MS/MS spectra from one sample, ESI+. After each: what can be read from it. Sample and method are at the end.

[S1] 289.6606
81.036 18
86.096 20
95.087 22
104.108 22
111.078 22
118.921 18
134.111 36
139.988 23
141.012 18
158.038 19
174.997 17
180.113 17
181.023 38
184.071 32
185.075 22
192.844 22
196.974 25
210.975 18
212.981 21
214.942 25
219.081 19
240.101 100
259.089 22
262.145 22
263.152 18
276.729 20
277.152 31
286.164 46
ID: Low-mass fragments fit 86.096 C5H12N+. Retention time: 7.4 min.

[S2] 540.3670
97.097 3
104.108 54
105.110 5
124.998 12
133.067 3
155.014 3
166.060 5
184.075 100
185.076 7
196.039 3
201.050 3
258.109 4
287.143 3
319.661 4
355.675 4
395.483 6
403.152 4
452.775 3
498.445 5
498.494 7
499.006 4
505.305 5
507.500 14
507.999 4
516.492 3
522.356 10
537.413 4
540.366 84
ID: Ion formula probably C26H55NO8P+. A better scan would help confirm this. Retention time: 7.5 min.
Peak assignments: 540.366: C26H55NO8P+ (precursor) | 522.356: C26H53NO7P+ loss of H2O | 184.075: C5H15NO4P+ | 104.108: C5H14NO+

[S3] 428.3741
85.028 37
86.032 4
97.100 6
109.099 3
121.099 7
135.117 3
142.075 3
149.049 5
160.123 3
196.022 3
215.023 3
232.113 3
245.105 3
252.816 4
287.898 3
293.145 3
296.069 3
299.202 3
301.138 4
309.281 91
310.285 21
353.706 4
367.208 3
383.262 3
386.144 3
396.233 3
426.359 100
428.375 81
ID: Tentative formulas, best first: C25H50NO4+ 0.71. Top candidate: [M+H]+ of C25H49NO4. Under C25H50NO4+: fragments: 309.281 C20H37O2+, 85.028 C4H5O2+. Retention time: 7.9 min.

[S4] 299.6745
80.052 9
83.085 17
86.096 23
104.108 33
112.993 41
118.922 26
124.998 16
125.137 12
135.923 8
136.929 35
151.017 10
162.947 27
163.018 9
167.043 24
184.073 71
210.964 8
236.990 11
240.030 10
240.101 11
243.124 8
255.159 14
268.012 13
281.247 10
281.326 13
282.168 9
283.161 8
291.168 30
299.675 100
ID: Low-mass fragments fit 86.096 C5H12N+, 83.085 C6H11+. Retention time: 8.2 min.

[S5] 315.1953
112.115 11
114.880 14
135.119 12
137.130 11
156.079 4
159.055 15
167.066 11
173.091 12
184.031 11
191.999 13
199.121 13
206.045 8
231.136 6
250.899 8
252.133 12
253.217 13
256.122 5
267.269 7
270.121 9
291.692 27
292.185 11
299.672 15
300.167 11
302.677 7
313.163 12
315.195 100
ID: Neutral losses: C3H9N to 256.122, C8H13NO5 to 112.115. Retention time: 8.2 min.

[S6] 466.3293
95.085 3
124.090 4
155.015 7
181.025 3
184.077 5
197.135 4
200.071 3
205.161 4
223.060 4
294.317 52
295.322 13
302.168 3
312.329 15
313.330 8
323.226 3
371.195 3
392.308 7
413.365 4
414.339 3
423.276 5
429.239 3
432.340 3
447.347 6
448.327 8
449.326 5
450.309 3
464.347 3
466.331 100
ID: Tentatively the lipid LPE O-18:1 (C23H48NO6P, [M+H]+). Retention time: 8.4 min.
Peak assignments: 466.331: C23H49NO6P+ (precursor) | 294.317: C20H40N+

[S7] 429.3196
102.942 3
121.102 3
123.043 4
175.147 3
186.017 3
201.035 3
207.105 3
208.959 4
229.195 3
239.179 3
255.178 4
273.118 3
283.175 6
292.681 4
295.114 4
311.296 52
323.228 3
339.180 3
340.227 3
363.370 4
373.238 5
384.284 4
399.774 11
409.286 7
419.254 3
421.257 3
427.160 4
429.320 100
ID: Low-mass fragments fit 121.102 C9H13+. Retention time: 8.5 min.

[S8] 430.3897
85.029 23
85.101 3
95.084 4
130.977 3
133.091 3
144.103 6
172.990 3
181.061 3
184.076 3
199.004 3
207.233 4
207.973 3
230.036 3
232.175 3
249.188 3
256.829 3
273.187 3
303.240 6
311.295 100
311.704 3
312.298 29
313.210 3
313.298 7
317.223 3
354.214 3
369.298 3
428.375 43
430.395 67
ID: Tentative formulas, best first: C25H52NO4+ 0.56. Under C25H52NO4+: fragments: 311.295 C20H39O2+, 144.103 C7H14NO2+, 85.029 C4H5O2+. Retention time: 8.5 min.

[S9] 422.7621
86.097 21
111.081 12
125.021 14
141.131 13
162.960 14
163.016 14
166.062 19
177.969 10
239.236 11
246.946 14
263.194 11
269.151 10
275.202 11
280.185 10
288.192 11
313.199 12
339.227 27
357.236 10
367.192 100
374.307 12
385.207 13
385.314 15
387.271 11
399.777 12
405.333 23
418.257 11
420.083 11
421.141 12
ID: Low-mass fragments fit 111.081 C7H11O+, 86.097 C5H12N+. Retention time: 8.6 min.

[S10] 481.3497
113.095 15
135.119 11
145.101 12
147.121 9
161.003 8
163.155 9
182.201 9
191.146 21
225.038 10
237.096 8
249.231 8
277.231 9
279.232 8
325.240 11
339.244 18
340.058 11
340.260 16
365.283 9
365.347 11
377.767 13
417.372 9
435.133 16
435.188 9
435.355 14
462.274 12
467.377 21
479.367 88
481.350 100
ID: Low-mass fragments fit 163.155 C6H19N4O+, 145.101 C11H13+. Retention time: 8.8 min.

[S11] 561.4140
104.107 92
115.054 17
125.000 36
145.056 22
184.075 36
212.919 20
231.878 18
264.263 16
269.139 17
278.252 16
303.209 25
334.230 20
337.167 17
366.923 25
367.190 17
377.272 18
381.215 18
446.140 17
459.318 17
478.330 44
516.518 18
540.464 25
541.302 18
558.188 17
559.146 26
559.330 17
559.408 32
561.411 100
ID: Low-mass fragments fit 115.054 C9H7+, 104.107 C5H14NO+. Retention time: 8.9 min.

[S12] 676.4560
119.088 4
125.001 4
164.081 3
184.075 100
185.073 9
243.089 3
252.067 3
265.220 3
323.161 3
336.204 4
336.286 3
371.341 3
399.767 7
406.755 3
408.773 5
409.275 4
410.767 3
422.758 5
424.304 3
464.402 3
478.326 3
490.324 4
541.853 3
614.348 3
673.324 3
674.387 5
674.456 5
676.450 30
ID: C35H67NO9P+; most likely C35H66NO9P as [M+H]+. No structure assigned. Retention time: 9.0 min.
Peak assignments: 676.450: C35H67NO9P+ (precursor) | 184.075: C5H15NO4P+

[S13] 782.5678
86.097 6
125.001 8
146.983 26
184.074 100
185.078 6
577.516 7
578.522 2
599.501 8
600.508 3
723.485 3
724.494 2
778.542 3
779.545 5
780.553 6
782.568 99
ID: Ion formula probably C42H82NNaO8P+. Retention time: 9.0 min.
Peak assignments: 782.568: C42H82NNaO8P+ (precursor) | 599.501: C37H68NaO4+ | 146.983: C2H5NaO4P+ | 86.097: C5H12N+

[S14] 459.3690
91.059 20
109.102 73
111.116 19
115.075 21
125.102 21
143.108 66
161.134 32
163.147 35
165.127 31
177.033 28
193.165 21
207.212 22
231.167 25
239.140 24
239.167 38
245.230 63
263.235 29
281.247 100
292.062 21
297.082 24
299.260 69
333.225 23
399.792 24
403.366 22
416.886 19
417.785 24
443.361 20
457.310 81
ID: Ion formula probably C26H51O6+. Retention time: 9.1 min.

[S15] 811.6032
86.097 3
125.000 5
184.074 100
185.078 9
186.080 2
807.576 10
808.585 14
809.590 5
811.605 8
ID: Probably PC 38:4, C46H84NO8P, as [M+H]+. What was isolated is the M+1 isotope of that ion. Retention time: 9.2 min.

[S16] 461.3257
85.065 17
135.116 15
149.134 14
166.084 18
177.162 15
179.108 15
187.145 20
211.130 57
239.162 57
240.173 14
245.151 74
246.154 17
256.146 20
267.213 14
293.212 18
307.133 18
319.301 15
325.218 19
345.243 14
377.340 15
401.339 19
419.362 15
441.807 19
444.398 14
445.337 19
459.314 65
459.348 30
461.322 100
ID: Low-mass fragments fit 85.065 C5H9O+. Retention time: 9.3 min.

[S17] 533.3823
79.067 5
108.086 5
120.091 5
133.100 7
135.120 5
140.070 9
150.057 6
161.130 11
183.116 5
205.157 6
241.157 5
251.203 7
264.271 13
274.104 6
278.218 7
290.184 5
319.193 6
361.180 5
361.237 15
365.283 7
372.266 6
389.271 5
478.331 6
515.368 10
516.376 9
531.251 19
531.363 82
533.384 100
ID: Ion formula probably C30H54NaO6+. Retention time: 9.3 min.

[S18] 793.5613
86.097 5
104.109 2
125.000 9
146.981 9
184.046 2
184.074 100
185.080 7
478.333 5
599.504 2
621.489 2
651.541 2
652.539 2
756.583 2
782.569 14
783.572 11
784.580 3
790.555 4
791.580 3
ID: Ion formula probably C45H79NO8P+. Retention time: 9.7 min.

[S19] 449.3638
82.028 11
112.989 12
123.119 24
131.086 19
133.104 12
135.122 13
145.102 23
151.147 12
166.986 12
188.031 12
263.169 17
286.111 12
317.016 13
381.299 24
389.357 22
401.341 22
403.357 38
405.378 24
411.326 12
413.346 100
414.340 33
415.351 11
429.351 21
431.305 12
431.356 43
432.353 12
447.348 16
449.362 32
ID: Ion formula probably C28H49O4+. Retention time: 10.5 min.

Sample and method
Sample origin: Homo sapiens
Instrument: maXis 4G
Study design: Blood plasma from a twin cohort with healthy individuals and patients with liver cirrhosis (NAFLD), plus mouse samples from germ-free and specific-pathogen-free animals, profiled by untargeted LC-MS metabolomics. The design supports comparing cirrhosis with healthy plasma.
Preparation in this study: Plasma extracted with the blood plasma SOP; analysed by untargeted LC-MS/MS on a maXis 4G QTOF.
Clinical group: liver cirrhosis
Material: blood plasma
Study: Nobel twin study blood plasma
Accession: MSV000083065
